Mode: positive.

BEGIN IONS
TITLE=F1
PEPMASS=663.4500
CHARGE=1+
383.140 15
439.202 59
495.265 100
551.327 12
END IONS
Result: [M+H]+ of C42H63O4P; probably Tris(2,4-di-tert-butylphenyl)phosphate, CC(C)(C)c1ccc(OP(=O)(Oc2ccc(C(C)(C)C)cc2C(C)(C)C)Oc2ccc(C(C)(C)C)cc2C(C)(C)C)c(C(C)(C)C)c1 or a near isomer. Likely class: Organic phosphoric acids and derivatives. Retention time: 4161 s.
Candidates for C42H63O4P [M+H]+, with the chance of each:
Tris(2,4-di-tert-butylphenyl)phosphate, CC(C)(C)c1ccc(OP(=O)(Oc2ccc(C(C)(C)C)cc2C(C)(C)C)Oc2ccc(C(C)(C)C)cc2C(C)(C)C)c(C(C)(C)C)c1, p=0.43
tris(3,5-ditert-butylphenyl) phosphate, CC(C)(C)c1cc(OP(=O)(Oc2cc(C(C)(C)C)cc(C(C)(C)C)c2)Oc2cc(C(C)(C)C)cc(C(C)(C)C)c2)cc(C(C)(C)C)c1, p=0.03
other, p=0.54
Peak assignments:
383.140: C22H24O4P+
439.202: C26H32O4P+
495.265: C30H40O4P+
551.327: C34H48O4P+

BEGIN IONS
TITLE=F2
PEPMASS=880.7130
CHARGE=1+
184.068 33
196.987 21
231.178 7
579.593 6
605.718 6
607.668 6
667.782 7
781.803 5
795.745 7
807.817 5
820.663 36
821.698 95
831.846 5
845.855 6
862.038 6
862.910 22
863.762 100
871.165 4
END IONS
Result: Tentative composition C52H99NO7P+. A better scan would help confirm this. Retention time: 4164 s.

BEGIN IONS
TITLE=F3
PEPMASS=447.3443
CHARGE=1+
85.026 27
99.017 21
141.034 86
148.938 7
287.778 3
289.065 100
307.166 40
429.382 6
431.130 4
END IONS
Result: Tentative composition C28H47O4+. A better scan would help confirm this. Some main peaks are unassigned, so the spectrum may be mixed. Retention time: 4167 s.

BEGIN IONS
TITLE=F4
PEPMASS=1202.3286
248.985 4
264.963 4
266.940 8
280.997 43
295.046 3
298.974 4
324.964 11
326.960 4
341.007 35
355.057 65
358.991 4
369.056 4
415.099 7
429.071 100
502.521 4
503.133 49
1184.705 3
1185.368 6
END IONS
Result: Likely siloxane background ion. A better scan would help confirm this. Retention time: 4169 s.

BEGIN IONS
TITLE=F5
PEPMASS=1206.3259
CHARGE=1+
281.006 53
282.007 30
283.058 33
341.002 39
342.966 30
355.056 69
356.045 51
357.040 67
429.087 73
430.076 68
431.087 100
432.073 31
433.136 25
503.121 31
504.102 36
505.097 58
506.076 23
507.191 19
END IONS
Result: Likely siloxane background ion. A better scan would help confirm this. Retention time: 4170 s.

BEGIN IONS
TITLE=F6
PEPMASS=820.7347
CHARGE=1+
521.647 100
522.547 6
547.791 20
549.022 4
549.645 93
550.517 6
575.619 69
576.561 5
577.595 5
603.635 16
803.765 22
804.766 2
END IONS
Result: Tentative composition C51H98NO6+. A better scan would help confirm this. Retention time: 4181 s.

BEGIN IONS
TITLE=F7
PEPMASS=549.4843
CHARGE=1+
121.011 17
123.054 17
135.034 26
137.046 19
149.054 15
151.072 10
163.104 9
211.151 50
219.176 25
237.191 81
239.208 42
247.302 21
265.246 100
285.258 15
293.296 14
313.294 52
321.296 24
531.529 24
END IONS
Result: The ion is C35H65O4+. A better scan would help confirm this. Retention time: 4186 s.

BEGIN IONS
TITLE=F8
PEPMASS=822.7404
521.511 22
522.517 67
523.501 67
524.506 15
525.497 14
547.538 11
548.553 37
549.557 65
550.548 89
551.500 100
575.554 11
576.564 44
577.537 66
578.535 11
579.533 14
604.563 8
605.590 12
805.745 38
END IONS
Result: Tentative composition C51H98NO6+. The selected precursor is its M+2 isotope peak. Retention time: 4189 s.

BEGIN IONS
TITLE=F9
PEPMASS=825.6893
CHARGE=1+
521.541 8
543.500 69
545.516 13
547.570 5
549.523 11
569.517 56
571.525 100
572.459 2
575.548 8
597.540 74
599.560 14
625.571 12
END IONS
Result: The ion is C51H94NaO6+. A better scan would help confirm this. Retention time: 4190 s.

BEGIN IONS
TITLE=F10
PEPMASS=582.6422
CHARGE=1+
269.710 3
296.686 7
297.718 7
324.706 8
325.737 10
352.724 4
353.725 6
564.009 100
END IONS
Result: Likely inorganic or metal-containing ion. Retention time: 4190 s.

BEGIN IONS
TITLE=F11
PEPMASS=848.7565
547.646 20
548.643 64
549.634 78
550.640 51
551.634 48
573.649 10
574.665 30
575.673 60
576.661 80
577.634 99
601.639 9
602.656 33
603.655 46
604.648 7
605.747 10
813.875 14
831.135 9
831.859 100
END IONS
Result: Tentative composition C53H100NO6+. The selected precursor is its M+2 isotope peak. Retention time: 4197 s.

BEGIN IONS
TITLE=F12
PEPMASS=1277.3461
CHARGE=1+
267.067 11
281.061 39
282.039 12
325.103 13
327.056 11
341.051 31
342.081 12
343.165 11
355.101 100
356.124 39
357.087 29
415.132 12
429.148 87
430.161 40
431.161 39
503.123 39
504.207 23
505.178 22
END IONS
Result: Likely siloxane background ion. A better scan would help confirm this. Retention time: 4198 s.

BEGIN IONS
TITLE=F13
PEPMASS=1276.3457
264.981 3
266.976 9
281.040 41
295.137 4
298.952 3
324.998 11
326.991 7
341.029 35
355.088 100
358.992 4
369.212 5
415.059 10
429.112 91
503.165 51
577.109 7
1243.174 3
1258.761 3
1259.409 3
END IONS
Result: Likely siloxane background ion. A better scan would help confirm this. Retention time: 4199 s.

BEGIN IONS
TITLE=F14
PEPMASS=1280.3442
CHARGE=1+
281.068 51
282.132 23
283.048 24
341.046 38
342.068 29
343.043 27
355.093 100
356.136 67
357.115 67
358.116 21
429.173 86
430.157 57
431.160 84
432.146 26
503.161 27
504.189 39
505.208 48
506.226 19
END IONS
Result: Likely siloxane background ion. A better scan would help confirm this. Retention time: 4199 s.

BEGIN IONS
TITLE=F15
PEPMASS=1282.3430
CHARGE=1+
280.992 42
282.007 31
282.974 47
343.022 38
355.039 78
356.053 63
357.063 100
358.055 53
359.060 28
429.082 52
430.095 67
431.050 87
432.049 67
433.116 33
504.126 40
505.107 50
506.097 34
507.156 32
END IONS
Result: Likely siloxane background ion. A better scan would help confirm this. Retention time: 4201 s.

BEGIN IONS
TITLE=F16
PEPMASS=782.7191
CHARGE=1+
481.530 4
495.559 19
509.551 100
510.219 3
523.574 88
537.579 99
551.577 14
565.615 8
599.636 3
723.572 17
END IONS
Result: Tentative composition C48H96NO6+. Retention time: 4208 s.

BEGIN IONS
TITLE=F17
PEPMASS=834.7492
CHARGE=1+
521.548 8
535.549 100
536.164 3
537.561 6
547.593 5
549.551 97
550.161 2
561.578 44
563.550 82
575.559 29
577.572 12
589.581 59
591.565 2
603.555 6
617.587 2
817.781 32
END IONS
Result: The ion is C52H100NO6+. A better scan would help confirm this. Retention time: 4210 s.

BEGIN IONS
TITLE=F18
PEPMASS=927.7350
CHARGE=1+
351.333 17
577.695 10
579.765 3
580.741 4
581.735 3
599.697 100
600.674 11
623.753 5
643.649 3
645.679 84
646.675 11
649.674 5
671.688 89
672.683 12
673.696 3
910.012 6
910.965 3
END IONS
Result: The ion is C59H100NaO6+. A better scan would help confirm this. Retention time: 4217 s.

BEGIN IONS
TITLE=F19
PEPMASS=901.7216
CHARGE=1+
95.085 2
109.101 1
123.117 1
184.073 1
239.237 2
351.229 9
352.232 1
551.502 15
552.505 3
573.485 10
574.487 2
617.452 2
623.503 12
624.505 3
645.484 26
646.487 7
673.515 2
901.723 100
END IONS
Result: Tentative composition C57H98NaO6+. Retention time: 4217 s.
Peak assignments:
95.085: C7H11+
109.101: C8H13+
239.237: C16H31O+
351.229: C22H32NaO2+
617.452: C39H62NaO4+
645.484: C41H66NaO4+
673.515: C43H70NaO4+
901.723: C57H98NaO6+ (precursor)

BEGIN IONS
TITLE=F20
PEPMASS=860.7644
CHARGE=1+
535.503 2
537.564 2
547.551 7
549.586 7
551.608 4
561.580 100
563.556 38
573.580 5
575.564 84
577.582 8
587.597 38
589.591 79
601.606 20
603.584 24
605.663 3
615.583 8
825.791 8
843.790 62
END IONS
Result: Tentative composition C54H102NO6+. A better scan would help confirm this. Retention time: 4220 s.

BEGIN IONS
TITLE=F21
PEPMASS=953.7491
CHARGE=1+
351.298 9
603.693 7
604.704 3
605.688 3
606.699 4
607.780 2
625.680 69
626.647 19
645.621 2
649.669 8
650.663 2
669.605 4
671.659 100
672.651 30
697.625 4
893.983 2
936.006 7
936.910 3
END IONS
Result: Tentative composition C61H102NaO6+. A better scan would help confirm this. Retention time: 4224 s.

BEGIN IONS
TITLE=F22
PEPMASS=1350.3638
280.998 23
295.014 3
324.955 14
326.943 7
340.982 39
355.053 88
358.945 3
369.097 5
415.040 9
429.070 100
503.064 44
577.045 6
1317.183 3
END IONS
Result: Likely siloxane background ion. A better scan would help confirm this. Retention time: 4226 s.

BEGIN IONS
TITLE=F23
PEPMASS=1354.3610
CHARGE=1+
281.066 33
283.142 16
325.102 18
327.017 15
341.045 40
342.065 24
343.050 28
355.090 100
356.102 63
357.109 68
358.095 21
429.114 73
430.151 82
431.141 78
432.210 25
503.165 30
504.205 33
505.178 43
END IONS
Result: Likely siloxane background ion. A better scan would help confirm this. Retention time: 4226 s.

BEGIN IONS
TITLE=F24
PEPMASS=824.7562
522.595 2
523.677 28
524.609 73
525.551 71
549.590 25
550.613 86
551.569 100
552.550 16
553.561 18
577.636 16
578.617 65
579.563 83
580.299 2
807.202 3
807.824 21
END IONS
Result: Tentative composition C51H100NO6+. The selected precursor is its M+2 isotope peak. Retention time: 4229 s.

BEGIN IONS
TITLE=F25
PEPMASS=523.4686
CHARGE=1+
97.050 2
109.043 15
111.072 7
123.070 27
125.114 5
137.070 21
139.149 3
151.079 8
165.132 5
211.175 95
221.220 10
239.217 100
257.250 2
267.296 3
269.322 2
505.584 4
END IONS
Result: The ion is C33H63O4+. A better scan would help confirm this. Retention time: 4230 s.

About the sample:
Source: Homo sapiens
Mass spectrometer: LTQ Orbitrap Velos
Run details: material: Calu-3 2B4 cells; time: 3 hours; method: lipidomics, positive mode; treatment: MERS-CoV delta16 mutant infection
Project: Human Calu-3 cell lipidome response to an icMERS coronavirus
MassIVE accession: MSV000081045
